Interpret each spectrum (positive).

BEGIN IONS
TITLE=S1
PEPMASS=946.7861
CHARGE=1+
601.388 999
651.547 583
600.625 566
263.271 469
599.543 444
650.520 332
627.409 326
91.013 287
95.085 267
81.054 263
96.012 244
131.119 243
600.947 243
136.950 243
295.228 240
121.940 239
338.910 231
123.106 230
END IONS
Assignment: Best ion formula, uncertain: C61H104NO6+. Much of the strong signal is not assigned to this ion. Observed at 39.5 min.

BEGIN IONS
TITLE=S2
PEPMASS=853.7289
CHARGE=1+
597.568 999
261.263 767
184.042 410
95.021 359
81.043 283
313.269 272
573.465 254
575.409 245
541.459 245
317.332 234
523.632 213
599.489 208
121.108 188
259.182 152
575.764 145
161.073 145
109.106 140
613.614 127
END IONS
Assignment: Best ion formula, uncertain: C55H97O6+. Much of the strong signal is not assigned to this ion. Observed at 39.5 min.

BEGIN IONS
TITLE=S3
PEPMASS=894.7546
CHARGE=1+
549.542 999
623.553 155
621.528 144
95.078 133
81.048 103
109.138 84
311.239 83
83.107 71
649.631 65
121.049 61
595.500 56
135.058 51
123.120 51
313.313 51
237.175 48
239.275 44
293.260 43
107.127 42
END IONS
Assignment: Best ion formula, uncertain: C57H100NO6+. Observed at 39.5 min.

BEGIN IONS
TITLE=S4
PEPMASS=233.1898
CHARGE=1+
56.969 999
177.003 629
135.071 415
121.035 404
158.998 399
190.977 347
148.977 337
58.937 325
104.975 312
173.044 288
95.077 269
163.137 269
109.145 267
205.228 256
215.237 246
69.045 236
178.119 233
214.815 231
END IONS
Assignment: No annotation. Observed at 39.5 min.

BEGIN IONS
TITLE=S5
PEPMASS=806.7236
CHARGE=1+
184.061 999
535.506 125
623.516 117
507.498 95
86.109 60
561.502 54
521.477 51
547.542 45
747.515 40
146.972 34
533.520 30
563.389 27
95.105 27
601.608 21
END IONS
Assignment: Best ion formula, uncertain: C50H96NO6+. Observed at 39.5 min.

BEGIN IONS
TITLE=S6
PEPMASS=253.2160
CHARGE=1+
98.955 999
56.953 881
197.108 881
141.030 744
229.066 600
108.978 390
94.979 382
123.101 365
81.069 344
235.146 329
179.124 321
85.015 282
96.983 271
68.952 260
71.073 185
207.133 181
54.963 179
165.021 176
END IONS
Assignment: Unassigned. Observed at 39.6 min.

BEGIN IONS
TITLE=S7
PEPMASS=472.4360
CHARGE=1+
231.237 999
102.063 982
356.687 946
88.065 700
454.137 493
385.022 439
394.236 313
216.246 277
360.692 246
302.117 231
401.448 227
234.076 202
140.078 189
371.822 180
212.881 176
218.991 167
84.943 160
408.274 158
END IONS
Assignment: Best ion formula, uncertain: C28H58NO4+. Much of the strong signal is not assigned to this ion. Observed at 39.5 min.

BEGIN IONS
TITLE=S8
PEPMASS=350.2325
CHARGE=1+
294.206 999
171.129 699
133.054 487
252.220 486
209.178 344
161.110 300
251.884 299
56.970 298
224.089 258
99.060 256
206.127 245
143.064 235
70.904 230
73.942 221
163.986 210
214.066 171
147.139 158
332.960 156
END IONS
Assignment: Best ion formula, uncertain: C20H32NO4+. Much of the strong signal is not assigned to this ion. Observed at 39.5 min.

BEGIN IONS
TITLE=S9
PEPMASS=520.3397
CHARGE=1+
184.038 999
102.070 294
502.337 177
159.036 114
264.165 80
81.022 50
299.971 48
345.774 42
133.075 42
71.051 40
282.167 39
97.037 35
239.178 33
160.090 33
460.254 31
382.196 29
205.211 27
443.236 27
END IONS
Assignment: Best ion formula, uncertain: C26H51NO7P+. A better scan would help confirm this. Observed at 39.5 min.
Peaks: 184.038 = C11H6NO2+

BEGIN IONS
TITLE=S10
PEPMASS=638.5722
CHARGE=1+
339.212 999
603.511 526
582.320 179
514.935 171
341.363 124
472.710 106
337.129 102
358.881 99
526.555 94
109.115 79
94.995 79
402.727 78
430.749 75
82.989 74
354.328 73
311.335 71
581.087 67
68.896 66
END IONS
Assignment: Composition C39H76NO5+; not identified further. A better scan would help confirm this. Observed at 39.5 min.

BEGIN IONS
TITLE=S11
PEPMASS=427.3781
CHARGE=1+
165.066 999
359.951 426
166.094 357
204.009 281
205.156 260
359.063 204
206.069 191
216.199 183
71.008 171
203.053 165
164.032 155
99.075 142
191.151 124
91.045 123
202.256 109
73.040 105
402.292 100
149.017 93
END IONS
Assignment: Composition C26H51O4+; not identified further. A better scan would help confirm this. Much of the strong signal is not assigned to this ion. Observed at 39.5 min.

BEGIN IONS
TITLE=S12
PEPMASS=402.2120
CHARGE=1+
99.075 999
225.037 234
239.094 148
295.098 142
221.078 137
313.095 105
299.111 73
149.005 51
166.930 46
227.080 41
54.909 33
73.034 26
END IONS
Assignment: Reads as siloxane background ion. A better scan would help confirm this. Observed at 39.5 min.

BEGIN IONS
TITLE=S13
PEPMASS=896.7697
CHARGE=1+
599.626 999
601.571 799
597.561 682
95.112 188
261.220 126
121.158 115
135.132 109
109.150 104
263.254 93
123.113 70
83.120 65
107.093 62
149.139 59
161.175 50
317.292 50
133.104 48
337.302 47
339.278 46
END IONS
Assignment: Best ion formula, uncertain: C57H102NO6+. Class: Glycerolipids. Observed at 39.5 min.
Peaks: 601.571 = C44H73+; 597.561 = C41H73O2+; 261.220 = C18H29O+

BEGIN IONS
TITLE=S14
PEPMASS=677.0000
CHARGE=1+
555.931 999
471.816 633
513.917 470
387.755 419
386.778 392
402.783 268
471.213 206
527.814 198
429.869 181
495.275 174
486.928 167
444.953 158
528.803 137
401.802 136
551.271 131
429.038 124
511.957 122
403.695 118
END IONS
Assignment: Reads as inorganic or metal-containing ion. Observed at 39.5 min.

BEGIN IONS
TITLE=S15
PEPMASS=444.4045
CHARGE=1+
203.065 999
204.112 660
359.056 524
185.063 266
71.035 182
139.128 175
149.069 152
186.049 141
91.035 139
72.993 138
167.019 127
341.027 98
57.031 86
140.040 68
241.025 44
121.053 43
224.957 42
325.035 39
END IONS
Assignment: Composition C26H54NO4+; not identified further. A better scan would help confirm this. Much of the strong signal is not assigned to this ion. Observed at 39.5 min.

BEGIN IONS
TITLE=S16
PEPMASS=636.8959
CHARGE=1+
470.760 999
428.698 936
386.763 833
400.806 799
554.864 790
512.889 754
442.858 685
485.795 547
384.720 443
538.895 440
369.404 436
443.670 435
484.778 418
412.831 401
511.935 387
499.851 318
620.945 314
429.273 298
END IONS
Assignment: Reads as inorganic or metal-containing ion. Observed at 39.5 min.

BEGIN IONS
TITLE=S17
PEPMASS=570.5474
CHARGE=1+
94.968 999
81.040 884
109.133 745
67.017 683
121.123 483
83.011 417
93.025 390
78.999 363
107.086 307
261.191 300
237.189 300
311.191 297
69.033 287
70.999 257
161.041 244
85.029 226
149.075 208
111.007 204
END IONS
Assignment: Unassigned. Observed at 39.5 min.

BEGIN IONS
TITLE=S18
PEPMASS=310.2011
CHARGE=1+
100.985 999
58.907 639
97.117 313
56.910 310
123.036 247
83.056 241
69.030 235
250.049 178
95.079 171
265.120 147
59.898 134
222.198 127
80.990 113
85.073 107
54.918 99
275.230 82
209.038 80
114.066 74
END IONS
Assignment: Best ion formula, uncertain: C17H28NO4+. Much of the strong signal is not assigned to this ion. Observed at 39.5 min.

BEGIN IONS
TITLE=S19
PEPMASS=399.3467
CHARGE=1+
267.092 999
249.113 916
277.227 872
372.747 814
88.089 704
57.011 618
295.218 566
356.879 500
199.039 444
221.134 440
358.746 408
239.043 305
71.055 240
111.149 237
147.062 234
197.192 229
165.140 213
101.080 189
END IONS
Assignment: Best ion formula, uncertain: C24H47O4+. Much of the strong signal is not assigned to this ion. Observed at 39.5 min.

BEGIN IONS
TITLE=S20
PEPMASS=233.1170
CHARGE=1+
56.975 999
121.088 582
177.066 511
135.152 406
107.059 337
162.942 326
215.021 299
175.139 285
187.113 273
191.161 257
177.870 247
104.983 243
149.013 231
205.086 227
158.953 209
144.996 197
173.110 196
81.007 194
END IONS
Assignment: Neutral losses: C2H4 to 205.086. Observed at 39.5 min.

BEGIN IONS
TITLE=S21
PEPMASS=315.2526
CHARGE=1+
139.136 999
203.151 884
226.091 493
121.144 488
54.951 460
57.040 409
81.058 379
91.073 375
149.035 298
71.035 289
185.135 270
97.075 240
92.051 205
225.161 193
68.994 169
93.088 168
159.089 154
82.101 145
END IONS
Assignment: Composition C18H35O4+; not identified further. A better scan would help confirm this. Much of the strong signal is not assigned to this ion. Observed at 39.5 min.

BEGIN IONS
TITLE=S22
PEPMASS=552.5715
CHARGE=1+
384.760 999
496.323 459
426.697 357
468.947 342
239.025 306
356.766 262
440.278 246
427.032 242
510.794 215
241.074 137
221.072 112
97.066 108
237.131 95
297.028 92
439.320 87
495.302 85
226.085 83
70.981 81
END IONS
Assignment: Best ion formula, uncertain: C36H74NO2+. Much of the strong signal is not assigned to this ion. Observed at 39.5 min.

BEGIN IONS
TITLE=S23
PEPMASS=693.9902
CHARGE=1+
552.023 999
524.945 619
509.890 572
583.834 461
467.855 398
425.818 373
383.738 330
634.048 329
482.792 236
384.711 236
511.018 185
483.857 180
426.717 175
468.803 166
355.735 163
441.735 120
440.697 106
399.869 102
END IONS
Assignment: Reads as inorganic or metal-containing ion. Observed at 39.5 min.

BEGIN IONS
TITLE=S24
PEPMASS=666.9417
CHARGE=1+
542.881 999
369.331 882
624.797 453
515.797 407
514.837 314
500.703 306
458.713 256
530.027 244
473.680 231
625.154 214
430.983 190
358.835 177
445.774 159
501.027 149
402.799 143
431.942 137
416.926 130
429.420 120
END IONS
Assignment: Reads as inorganic or metal-containing ion. Observed at 39.5 min.

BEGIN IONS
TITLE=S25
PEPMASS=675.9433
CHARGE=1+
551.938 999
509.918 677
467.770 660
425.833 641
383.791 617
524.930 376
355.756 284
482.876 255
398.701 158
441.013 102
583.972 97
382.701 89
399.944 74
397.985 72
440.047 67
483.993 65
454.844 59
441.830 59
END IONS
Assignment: Reads as inorganic or metal-containing ion. Observed at 39.5 min.

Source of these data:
Sample origin: Homo sapiens
MS platform: Orbitrap Eclipse
Study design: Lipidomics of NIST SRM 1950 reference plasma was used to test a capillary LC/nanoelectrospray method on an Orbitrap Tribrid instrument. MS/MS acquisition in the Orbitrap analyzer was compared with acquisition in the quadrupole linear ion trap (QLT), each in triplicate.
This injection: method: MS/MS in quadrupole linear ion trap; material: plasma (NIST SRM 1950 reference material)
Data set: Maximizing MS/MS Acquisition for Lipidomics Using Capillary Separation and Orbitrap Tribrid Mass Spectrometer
